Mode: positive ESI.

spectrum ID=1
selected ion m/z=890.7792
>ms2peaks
591.4993 100 <C37H67O5+>;
890.7818 95 <precursor>;
603.5356 33 <C39H71O4+>;
619.5303 8 <C39H71O5+>;
873.7557 8 <C55H101O7+ (loss of NH3)>;
575.5030 6 <C37H67O4+>;
577.5193 4 <C37H69O4+>
//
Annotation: Ion formula probably C55H104NO7+. Eluted at 9.5 min.

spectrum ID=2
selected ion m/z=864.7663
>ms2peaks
864.7631 100 <precursor>;
565.4821 50 <C35H65O5+>;
577.5189 39 <C37H69O4+>;
591.4982 33 <C37H67O5+>;
519.4402 11 <C33H59O4+>;
847.7386 5 <C53H99O7+ (loss of NH3)>;
549.4855 4 <C35H65O4+>;
621.4866 3;
593.4584 3;
847.6926 2
//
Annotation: Likely formula C53H98O7 ([M+NH4]+, ion C53H102NO7+). Likely class: Glycerolipids. Estimated probability 0.99. Eluted at 9.6 min.

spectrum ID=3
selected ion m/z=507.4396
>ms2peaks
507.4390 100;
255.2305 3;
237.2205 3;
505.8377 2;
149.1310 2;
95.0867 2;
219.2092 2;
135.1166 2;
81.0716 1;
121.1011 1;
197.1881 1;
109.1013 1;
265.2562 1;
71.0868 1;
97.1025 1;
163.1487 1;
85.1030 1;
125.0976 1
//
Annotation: Ion formula probably C32H59O4+. Eluted at 9.7 min.

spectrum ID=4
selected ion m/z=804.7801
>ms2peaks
804.7744 100 <precursor>;
522.5240 60 <C34H68NO2+>;
540.5344 24 <C34H70NO3+>;
786.7686 22 <C52H100NO3+ (loss of H2O)>;
533.4562 16;
507.4396 8 <C32H59O4+>;
547.4708 8;
561.4863 7;
505.4246 7;
504.5126 5 <C34H66NO+>;
284.2941 5 <C18H38NO+>;
519.4407 5;
535.4703 4 <C34H63O4+>;
573.4865 3;
575.5015 3;
266.2837 3 <C18H36N+>;
566.5498 3 <C36H72NO3+>
//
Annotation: Ion formula probably C52H102NO4+. Estimated probability 0.53. Eluted at 9.8 min.
Ranked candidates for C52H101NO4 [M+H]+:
- 14% CCCCCCCCC=CCCCCCCCC(=O)OCC(NC(=O)CCCCCCCCCCCCCCC)C(O)CCCCCCCCCCCCCCC (in silico)
- 86% none of these

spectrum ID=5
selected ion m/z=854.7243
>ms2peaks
854.7195 100 <precursor>;
522.5229 14 <C34H68NO2+>;
772.6459 6 <C48H86NO6+ (loss of C6H10)>;
585.4863 5 <C38H65O4+>;
545.4560 4 <C35H61O4+>;
837.6905 4 <C54H93O6+ (loss of NH3)>;
796.6510 4;
548.5397 4 <C36H70NO2+>;
540.5351 3 <C34H70NO3+>;
786.7684 3;
583.4670 3;
531.4376 3 <C34H59O4+>;
533.4543 3 <C34H61O4+>;
557.4529 3 <C36H61O4+>;
504.5111 3 <C34H66NO+>;
559.4710 3 <C36H63O4+>;
284.2943 2 <C18H38NO+>;
535.4729 2 <C34H63O4+>
//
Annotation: Ion formula probably C54H96NO6+. Likely class: Glycerolipids. Estimated probability 0.88. Eluted at 9.8 min.

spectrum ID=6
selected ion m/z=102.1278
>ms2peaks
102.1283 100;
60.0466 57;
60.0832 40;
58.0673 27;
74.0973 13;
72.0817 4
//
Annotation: Ion formula probably C6H16N+. Some main peaks are unassigned, so the spectrum may be mixed. Eluted at 9.8 min.

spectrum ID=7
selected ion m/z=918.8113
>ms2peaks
619.5292 100 <C39H71O5+>;
573.4876 76 <C37H65O4+>;
603.5342 72 <C39H71O4+>;
601.5184 36 <C39H69O4+>;
901.7843 25 <C57H105O7+ (loss of NH3)>;
647.5032 22;
621.4863 21;
883.7745 16 <C57H103O6+ (loss of H2O + NH3)>;
901.7323 11;
493.3876 10 <C30H53O5+>;
591.4973 9 <C37H67O5+>;
649.5197 9;
477.3941 8 <C30H53O4+>;
631.5646 7 <C41H75O4+>;
311.2363 6 <C22H31O+>;
339.2889 6 <C21H39O3+>;
617.5149 5 <C39H69O5+>;
897.7036 4
//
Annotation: Ion formula probably C57H108NO7+. Eluted at 9.9 min.

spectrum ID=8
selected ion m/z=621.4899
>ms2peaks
621.4845 100 <precursor>;
385.2751 9 <C25H37O3+>;
311.2566 6 <C19H35O3+>;
293.2244 5 <C22H29+>;
619.6515 4;
121.1005 4 <C9H13+>;
575.5039 4;
131.0848 4 <C10H11+>;
561.9435 4
//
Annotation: Ion formula probably C41H65O4+. Estimated probability 0.56. Eluted at 9.9 min.

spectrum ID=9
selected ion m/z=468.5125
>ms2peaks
468.5148 100 <precursor>;
356.3897 16 <C23H50NO+>;
338.3786 13 <C23H48N+>;
340.3940 6 <C23H50N+>;
339.3864 1;
424.4913 1
//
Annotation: Likely formula C31H66NO ([M]+, ion C31H66NO+). Estimated probability 0.86. Eluted at 10.0 min.

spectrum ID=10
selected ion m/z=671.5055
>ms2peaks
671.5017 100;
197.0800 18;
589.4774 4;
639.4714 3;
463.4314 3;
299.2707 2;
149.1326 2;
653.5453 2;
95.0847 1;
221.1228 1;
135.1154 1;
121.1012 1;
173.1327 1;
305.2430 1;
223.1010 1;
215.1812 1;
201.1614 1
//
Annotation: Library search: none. No formula scored well. By mass alone: 173.1327 C13H17+, 149.1326 C11H17+, 121.1012 C9H13+, 95.0847 C7H11+. Eluted at 10.0 min.

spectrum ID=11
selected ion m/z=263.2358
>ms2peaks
263.2360 100 <precursor>;
245.2257 55 <C18H29+ (loss of H2O)>;
67.0564 22;
95.0862 21 <C7H11+>;
81.0710 20;
133.0998 13;
109.1026 11;
121.1004 10 <C9H13+>;
79.0563 9;
175.1478 9 <C13H19+ (loss of C5H12O)>;
91.0550 8 <C7H7+>;
161.1313 8 <C12H17+>;
147.1175 8 <C11H15+>;
165.1640 7 <C12H21+ (loss of C6H10O)>;
93.0709 7;
119.0863 6 <C9H11+>;
163.1485 6 <C12H19+>;
123.1165 6 <C9H15+>
//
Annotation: Ion formula C18H31O+; adduct and structure open. Likely class: Fatty Acyls. Estimated probability 1.00. Eluted at 10.3 min.

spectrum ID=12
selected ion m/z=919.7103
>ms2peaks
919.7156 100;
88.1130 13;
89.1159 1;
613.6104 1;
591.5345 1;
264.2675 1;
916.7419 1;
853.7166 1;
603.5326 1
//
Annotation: Ion formula probably C57H100KO6+. This ion alone may not settle the call. Eluted at 10.3 min.

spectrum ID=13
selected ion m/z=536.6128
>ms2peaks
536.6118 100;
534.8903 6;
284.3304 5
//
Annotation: Ion formula C37H78N+; adduct and structure open. A better scan would help confirm this. Eluted at 10.4 min.

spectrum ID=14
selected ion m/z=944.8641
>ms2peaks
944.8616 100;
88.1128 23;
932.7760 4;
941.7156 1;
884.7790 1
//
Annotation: Ion formula probably C60H114NO6+. Estimated probability 0.70. Eluted at 10.5 min.

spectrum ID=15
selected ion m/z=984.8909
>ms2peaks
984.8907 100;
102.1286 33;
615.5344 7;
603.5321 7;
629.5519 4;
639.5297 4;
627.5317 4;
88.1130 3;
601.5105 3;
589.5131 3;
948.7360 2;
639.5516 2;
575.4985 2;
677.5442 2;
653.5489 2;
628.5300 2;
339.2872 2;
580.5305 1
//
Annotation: Ion formula probably C63H118NO6+. Eluted at 10.5 min.

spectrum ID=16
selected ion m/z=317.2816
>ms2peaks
317.2834 100 <precursor>;
299.2726 60 <C22H35+ (loss of H2O)>;
121.1012 15 <C9H13+>;
219.2090 14 <C16H27+ (loss of C6H10O)>;
135.1153 8;
131.0836 8;
205.1935 7 <C15H25+>;
145.0994 6;
133.0999 6;
217.1985 5;
93.0699 5 <C7H9+>;
67.0550 5 <C5H7+>;
105.0679 5;
201.1624 4 <C15H21+>;
81.0729 4;
109.1016 4 <C8H13+>;
95.0859 4 <C7H11+>;
173.1308 4
//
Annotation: Likely formula C22H38O2 ([M+H-H2O]+, ion C22H37O+). Likely class: Fatty Acyls. Estimated probability 0.80. Eluted at 10.5 min.

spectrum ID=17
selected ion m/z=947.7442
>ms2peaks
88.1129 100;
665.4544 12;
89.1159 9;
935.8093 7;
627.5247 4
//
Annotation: Ion formula probably C59H104KO6+. This ion alone may not settle the call. Eluted at 10.6 min.

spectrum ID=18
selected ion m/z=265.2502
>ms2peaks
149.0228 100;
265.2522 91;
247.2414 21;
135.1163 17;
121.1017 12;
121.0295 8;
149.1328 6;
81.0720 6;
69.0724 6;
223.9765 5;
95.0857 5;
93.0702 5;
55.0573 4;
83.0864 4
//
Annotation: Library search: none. No formula scored well. By mass alone: 135.1163 C10H15+. Eluted at 10.6 min.

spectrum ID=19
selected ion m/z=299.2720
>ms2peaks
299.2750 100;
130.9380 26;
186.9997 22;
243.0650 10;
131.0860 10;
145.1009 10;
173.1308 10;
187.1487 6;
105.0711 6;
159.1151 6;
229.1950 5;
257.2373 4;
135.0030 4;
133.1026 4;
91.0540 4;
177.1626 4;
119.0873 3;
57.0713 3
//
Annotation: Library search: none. No formula scored well. By mass alone: 145.1009 C11H13+, 131.0860 C10H11+, 91.0540 C7H7+. Often a marker: 91.0540 (benzyl or tropylium); isomers are possible. Eluted at 10.8 min.

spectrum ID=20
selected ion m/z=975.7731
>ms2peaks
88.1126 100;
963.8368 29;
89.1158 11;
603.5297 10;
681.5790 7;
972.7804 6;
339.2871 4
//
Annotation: Ion formula probably C61H108KO6+. This ion alone may not settle the call. Eluted at 10.8 min.

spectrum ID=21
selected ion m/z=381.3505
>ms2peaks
381.3503 100 <precursor>;
299.2723 20 <C22H35+ (loss of C6H10)>;
311.2725 12 <C23H35+ (loss of C5H10)>;
203.1792 7 <C15H23+>;
189.1625 6 <C14H21+>;
217.1945 6 <C16H25+>;
102.1269 5;
121.1017 5 <C9H13+>;
149.1325 5 <C11H17+>;
229.1945 5 <C17H25+>;
175.1479 5 <C13H19+>;
177.1631 4 <C13H21+>;
191.1786 4 <C14H23+>;
271.2405 4 <C20H31+>;
147.1171 4 <C11H15+>;
133.1012 4 <C10H13+>;
201.1632 4 <C15H21+>;
161.1320 4 <C12H17+>
//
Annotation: Ion formula probably C28H45+. Estimated probability 0.66. Eluted at 10.8 min.

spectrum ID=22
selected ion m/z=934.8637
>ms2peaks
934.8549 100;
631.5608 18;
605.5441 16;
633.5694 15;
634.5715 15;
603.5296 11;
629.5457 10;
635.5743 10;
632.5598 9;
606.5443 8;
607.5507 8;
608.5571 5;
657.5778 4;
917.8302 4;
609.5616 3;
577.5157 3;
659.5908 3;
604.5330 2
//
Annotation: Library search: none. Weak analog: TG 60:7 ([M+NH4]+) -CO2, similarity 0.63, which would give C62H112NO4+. No formula scored well. Eluted at 10.9 min.

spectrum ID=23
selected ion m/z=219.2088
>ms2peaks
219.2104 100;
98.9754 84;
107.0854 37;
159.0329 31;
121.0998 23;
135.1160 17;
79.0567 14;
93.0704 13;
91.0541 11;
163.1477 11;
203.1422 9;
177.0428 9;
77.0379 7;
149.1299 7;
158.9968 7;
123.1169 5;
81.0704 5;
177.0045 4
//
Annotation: Ion formula probably C16H27+. Eluted at 10.9 min.

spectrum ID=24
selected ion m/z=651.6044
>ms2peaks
651.6060 100 <precursor>;
363.3256 17 <C24H43O2+>;
369.3497 11 <C27H45+>;
375.3260 3 <C25H43O2+>;
313.2869 2 <C23H37+>;
443.3847 2;
349.3130 2;
497.4341 2 <C34H57O2+>;
525.4712 2;
301.2903 2 <C22H37+>;
287.2750 1;
417.3749 1;
81.0703 1 <C6H9+>;
147.1159 1 <C11H15+>;
273.2616 1;
247.2409 1 <C18H31+>;
135.1198 1;
471.4205 1 <C32H55O2+>
//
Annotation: A weak lead: CE 18:1, C45H78O2, [M+H]+. Estimated probability 0.55. Eluted at 11.0 min.

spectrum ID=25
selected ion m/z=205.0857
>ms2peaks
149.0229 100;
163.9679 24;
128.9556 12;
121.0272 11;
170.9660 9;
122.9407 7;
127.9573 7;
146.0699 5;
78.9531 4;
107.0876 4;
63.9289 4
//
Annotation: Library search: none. Candidate ion formulas, none certain: C12H13O3+ 0.25. Precursor loses C4H8 to 149.0229. Eluted at 11.0 min.

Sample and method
Source: Homo sapiens
Genotype: empty vector
Method: QTOF positive mode
Strain: Huh7 Lok cell line
Dose: 200 uM
Material: cells
Treatment: oleic acid
Time: 24 h
Medium: delipidated serum DMEM
Study: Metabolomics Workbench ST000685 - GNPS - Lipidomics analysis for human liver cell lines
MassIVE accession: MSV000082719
